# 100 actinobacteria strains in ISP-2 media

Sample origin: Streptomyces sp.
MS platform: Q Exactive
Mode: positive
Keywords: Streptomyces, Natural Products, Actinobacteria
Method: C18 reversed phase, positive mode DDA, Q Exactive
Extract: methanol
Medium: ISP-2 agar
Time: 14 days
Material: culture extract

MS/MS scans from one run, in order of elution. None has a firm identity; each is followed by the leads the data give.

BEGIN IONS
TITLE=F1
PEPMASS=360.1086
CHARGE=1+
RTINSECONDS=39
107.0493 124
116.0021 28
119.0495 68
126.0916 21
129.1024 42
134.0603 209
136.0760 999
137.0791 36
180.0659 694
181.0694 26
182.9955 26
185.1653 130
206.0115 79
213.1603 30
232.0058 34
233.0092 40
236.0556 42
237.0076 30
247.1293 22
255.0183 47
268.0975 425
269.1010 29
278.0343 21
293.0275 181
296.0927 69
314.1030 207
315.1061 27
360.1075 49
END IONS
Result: Precursor loses CH2O2 to 314.1030. Small ions: 136.0760 C8H10NO+, 107.0493 C7H7O+. Often a marker: 136.0760 (tyrosine immonium); isomers are possible.

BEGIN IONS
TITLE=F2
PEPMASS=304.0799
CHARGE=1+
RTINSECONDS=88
107.0492 11
110.0716 15
111.1168 13
123.0806 14
126.0917 26 C7H12NO+
129.1026 55
130.0502 21 C5H8NO3+
136.0759 39 C8H10NO+
137.0793 38
141.0161 282 C4H6NaO4+
147.0768 17
148.0801 17
158.0581 101 C8H9NNaO+
162.0918 12
169.0863 13
180.1021 24 C10H14NO2+
204.0636 364 C9H11NNaO3+
205.0671 19
241.0293 14
241.1553 35
259.1449 20
261.1242 23
261.1450 17
262.1277 209
263.1304 43
287.0705 15
287.1395 144
304.0799 999 C13H15NNaO6+ precursor
END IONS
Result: Ion formula probably C13H15NNaO6+. (p = 0.50)

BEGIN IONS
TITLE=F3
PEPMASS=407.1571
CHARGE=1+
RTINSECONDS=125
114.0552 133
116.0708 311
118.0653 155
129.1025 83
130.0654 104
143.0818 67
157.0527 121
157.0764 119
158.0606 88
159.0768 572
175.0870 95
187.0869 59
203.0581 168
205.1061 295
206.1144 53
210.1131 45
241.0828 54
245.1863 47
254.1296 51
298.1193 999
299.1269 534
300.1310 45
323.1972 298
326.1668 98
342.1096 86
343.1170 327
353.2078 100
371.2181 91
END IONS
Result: Small ions: 157.0764 C10H9N2+, 130.0654 C9H8N+, 129.1025 C6H13N2O+, 118.0653 C8H8N+, 116.0708 C5H10NO2+, 114.0552 C5H8NO2+.

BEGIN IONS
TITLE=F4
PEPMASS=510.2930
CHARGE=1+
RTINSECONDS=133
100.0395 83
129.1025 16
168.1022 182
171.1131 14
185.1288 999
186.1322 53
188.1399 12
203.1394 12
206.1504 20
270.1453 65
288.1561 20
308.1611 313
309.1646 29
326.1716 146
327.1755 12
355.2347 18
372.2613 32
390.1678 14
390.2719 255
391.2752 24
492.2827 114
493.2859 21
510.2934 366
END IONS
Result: Precursor loses H2O to 492.2827. Small ions: 100.0395 C4H6NO2+. Tentative formulas, best first: C27H41N3NaO5+ (91% of fragment height).

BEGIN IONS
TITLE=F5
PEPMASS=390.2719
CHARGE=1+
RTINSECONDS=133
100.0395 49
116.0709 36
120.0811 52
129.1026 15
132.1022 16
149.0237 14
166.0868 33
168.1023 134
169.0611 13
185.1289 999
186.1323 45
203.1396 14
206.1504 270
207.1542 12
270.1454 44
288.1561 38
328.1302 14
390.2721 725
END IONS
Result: Small ions: 120.0811 C8H10N+.

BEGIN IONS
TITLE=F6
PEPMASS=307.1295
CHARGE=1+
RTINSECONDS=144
100.0759 380 C5H10NO+
101.0599 9
101.0791 9
112.0760 12
118.0865 8
121.0287 109 C7H5O2+
130.0865 38 C6H12NO2+
134.0603 11
140.0708 8
141.1026 15
146.0451 8
146.0604 7
152.0709 31 C8H10NO2+
162.0553 142 C9H8NO2+
169.0975 206 C8H13N2O2+
170.0816 18
170.1012 9
178.0503 56 C9H8NO3+
190.0503 468 C10H8NO3+
191.0536 29
192.9950 10
247.0873 81
262.0969 10
264.1137 24
277.1189 20 C14H17N2O4+ (CH2O lost)
280.1083 7
289.1179 19 C15H17N2O4+ (H2O lost)
307.1296 999 C15H19N2O5+ precursor
END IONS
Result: Ion formula probably C15H19N2O5+. (p = 0.64)

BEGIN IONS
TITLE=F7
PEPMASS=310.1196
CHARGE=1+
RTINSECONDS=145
110.0717 6 C5H8N3+
116.0708 12 C5H10NO2+
120.0810 46 C8H10N+
121.0845 6
123.0809 9 C8H11O+
129.1026 16
130.0655 6
136.0763 6 C8H10NO+
144.0661 6
162.0556 7 C9H8NO2+
166.0867 39 C9H12NO2+
167.0902 7
169.0766 8 C11H9N2+
181.0764 157 C12H9N2+
182.0805 13
200.1292 7
201.1027 15 C12H13N2O+
223.0282 6
237.1026 6
248.0907 15
249.0940 5
264.1140 12 C16H14N3O+ (CH2O2 lost)
265.1181 10
273.1236 17
274.1278 8
293.1144 7
293.1505 7
310.1199 999 C17H16N3O3+ precursor
END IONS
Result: Ion formula probably C17H16N3O3+. (p = 0.77)

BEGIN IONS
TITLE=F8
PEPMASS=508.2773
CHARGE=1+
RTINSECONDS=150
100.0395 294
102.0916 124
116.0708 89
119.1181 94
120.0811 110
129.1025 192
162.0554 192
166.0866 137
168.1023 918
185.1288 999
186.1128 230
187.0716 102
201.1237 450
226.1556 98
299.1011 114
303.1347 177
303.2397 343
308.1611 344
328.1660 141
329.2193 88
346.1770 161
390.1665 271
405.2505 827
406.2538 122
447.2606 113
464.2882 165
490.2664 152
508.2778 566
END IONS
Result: Precursor loses H2O to 490.2664, CO2 to 464.2882. Small ions: 129.1025 C6H13N2O+, 120.0811 C8H10N+, 119.1181 C5H15N2O+, 116.0708 C5H10NO2+, 102.0916 C5H12NO+, 100.0395 C4H6NO2+. Tentative formulas, best first: C24H38N5O7+ (100% of fragment height).

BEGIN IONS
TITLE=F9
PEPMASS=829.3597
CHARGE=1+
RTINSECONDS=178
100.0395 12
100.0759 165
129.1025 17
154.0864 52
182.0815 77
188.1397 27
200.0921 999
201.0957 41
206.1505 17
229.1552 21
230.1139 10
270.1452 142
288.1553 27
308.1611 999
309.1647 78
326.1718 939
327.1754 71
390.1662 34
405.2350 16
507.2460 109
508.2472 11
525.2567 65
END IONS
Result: Small ions: 154.0864 C8H12NO2+, 100.0759 C5H10NO+.

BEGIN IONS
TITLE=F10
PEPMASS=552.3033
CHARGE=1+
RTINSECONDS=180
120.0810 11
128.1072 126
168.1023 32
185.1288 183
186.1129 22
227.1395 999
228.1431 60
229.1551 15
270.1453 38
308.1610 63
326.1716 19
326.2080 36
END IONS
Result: Small ions: 128.1072 C7H14NO+.

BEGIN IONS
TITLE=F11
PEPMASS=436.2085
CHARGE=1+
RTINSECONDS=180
114.0918 23
120.0811 58 C8H10N+
121.0286 19
129.1026 19
155.1183 29
162.0552 50 C9H8NO2+
166.0867 79 C9H12NO2+
178.0501 26
197.0925 48 C9H13N2O3+
223.1082 42 C11H15N2O3+
229.1551 94 C11H21N2O3+
239.1395 44 C12H19N2O3+
254.1139 26
262.1557 21
275.1396 402 C15H19N2O3+
276.1430 36
280.1661 119 C14H22N3O3+
292.1660 115 C15H22N3O3+
298.1767 54 C14H24N3O4+
316.1874 216 C14H26N3O5+
317.1915 22
376.1188 91
386.1031 64
400.1877 255 C21H26N3O5+ (2 H2O lost)
401.1911 41
404.1123 19
418.1981 999 C21H28N3O6+ (H2O lost)
419.2014 164
END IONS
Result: C21H30N3O7+; most likely C21H29N3O7 as [M+H]+. No structure assigned. (p = 0.78)

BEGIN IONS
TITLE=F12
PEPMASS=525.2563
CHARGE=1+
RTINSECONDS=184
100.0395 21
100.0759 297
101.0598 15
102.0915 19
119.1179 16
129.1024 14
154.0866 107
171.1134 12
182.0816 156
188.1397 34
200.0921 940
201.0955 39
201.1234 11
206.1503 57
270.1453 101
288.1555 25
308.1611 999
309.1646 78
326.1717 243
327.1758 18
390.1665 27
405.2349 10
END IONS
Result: Small ions: 154.0866 C8H12NO2+, 100.0759 C5H10NO+. Tentative formulas, best first: C24H37N4O9+ (97% of fragment height).

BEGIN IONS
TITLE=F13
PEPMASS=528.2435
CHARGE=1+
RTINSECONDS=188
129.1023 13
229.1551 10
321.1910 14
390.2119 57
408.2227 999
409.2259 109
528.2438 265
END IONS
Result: Ion formula probably C27H35FN5O3S+. (p = 0.51)

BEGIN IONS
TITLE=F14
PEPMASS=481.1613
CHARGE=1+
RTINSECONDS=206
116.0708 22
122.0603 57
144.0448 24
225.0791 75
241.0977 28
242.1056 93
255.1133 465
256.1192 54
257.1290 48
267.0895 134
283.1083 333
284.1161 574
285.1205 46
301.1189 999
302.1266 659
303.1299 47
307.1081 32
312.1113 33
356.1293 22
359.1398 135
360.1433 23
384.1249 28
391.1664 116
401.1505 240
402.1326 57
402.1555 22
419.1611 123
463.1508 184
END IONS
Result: Precursor loses H2O to 463.1508. Tentative formulas, best first: C25H25N2O8+ (100% of fragment height). If right, neutral C25H24N2O8, [M+H]+. Assuming C25H25N2O8+: fragments: 463.1508 C25H23N2O7+, 419.1611 C24H23N2O5+, 402.1326 C24H20NO5+, 401.1505 C24H21N2O4+, 391.1664 C23H23N2O4+, 359.1398 C22H19N2O3+, 301.1189 C16H17N2O4+, 283.1083 C16H15N2O3+, 257.1290 C15H17N2O2+, 255.1133 C15H15N2O2+, 122.0603 C7H8NO+.

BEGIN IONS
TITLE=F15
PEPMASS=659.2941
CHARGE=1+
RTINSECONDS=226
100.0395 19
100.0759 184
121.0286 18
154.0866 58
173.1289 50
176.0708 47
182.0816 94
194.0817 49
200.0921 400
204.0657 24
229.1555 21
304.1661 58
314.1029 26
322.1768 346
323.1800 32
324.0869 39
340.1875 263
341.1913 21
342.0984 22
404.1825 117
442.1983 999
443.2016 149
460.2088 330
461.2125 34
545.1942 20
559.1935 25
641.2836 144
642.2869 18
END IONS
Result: Precursor loses H2O to 641.2836. Tentative formulas, best first: C35H42F3N2O7+ (100% of fragment height). If right, neutral C35H41F3N2O7, [M+H]+. Assuming C35H42F3N2O7+: fragment formulas: 641.2836 C35H40F3N2O6+, 442.1983 C26H27F3NO2+, 322.1768 C19H23F3N+, 173.1289 C8H17N2O2+, 100.0759 C5H10NO+.

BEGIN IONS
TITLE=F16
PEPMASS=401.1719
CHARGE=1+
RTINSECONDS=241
249.1031 9
251.1187 13 C16H15N2O+
267.1133 238 C16H15N2O2+
268.1168 19
281.1289 7
287.1720 7
309.1240 7
365.1498 12 C21H21N2O4+ (2 H2O lost)
383.1609 166 C21H23N2O5+ (H2O lost)
384.1649 21
401.1716 999 C21H25N2O6+ precursor
END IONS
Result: Ion formula probably C21H25N2O6+. (p = 0.61)

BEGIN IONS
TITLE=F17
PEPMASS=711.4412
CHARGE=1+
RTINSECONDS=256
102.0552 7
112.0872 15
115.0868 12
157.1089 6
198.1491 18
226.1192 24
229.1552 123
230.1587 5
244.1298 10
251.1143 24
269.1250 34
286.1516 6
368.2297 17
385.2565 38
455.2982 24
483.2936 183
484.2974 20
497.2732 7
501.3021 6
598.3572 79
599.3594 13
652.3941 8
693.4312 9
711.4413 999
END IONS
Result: Small ions: 115.0868 C5H11N2O+. Tentative formulas, best first: C37H63N2O11+ (96% of fragment height).

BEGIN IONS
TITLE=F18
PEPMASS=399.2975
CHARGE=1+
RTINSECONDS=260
123.0417 94
123.0805 35
144.0447 36
154.1593 446 C10H20N+
155.1183 315 C8H15N2O+
173.1288 999 C8H17N2O2+
174.1320 48
183.1128 72 C9H15N2O2+
199.1808 704 C11H23N2O+
200.1649 238 C11H22NO2+
200.1839 51
209.0782 34
211.1078 40 C10H15N2O3+
227.1757 70 C12H23N2O2+
236.0462 32
245.1862 266 C12H25N2O3+
267.2436 328 C16H31N2O+
268.2027 222 C14H26N3O2+
268.2467 53
282.0525 32
286.2126 275 C14H28N3O3+
295.2386 82 C17H31N2O2+
296.1971 82 C15H26N3O3+
313.2495 35
381.0981 34
381.2868 323 C20H37N4O3+ (H2O lost)
382.2894 30
399.2973 126 C20H39N4O4+ precursor
END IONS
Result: C20H39N4O4+; most likely C20H38N4O4 as [M+H]+. No structure assigned. (p = 0.79)

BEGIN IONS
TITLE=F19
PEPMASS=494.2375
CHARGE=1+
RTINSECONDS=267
123.0802 6
174.0555 13 C10H8NO2+
317.1954 9
464.2280 270 C23H31N5NaO4+ (CH2O lost)
465.2310 35
494.2387 999 C24H33N5NaO5+ precursor
END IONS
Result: Ion formula probably C24H33N5NaO5+. (p = 0.51)
